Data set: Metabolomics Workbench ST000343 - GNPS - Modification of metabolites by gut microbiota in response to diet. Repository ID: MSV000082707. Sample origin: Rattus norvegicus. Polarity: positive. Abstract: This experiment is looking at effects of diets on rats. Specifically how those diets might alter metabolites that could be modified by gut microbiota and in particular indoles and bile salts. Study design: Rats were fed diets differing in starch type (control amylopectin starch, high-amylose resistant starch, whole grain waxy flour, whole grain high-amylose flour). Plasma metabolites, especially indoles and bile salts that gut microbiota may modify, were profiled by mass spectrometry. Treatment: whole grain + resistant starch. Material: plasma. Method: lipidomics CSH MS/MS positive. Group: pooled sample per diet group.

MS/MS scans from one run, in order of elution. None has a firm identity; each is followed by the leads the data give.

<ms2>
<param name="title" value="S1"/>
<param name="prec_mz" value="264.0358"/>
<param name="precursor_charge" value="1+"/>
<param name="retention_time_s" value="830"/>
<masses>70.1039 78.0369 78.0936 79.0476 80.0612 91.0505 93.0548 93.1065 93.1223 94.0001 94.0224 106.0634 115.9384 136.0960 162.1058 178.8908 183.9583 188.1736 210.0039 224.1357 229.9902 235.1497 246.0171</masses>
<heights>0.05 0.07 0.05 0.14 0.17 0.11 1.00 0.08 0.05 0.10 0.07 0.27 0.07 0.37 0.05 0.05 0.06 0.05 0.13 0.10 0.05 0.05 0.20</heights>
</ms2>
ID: Tentative formulas, best first: C9H14NO4S2+ 0.21. Mass differences fit 3 H2O to 210.0039.

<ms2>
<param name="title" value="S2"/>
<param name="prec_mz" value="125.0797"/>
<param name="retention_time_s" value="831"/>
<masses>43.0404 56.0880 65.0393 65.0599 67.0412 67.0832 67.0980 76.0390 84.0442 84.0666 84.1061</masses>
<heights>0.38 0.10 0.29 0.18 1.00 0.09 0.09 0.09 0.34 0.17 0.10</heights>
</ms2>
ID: Not annotated.

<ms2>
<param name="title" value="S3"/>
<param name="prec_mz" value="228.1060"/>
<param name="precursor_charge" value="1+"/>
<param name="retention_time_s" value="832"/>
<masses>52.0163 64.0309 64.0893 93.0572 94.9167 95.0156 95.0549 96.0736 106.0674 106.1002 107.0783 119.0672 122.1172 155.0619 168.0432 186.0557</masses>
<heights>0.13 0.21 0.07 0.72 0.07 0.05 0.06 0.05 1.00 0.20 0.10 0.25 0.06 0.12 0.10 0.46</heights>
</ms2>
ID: Tentative composition C11H18NO2S+. The call may need more than this one scan.
Peaks:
64.0309 C5H4+•
93.0572 C6H7N+•
95.0156 C2H7O2S+
106.0674 C4H12NS+

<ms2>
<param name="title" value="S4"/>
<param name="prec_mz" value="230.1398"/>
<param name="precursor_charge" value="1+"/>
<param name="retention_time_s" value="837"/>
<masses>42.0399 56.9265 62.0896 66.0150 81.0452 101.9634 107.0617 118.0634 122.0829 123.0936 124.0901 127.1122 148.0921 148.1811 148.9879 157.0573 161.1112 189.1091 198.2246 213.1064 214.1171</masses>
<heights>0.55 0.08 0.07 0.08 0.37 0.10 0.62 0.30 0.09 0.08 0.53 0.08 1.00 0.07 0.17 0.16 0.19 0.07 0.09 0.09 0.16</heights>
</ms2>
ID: Tentative composition C12H16N5+. The call may need more than this one scan. Some main peaks are unassigned, so the spectrum may be mixed.
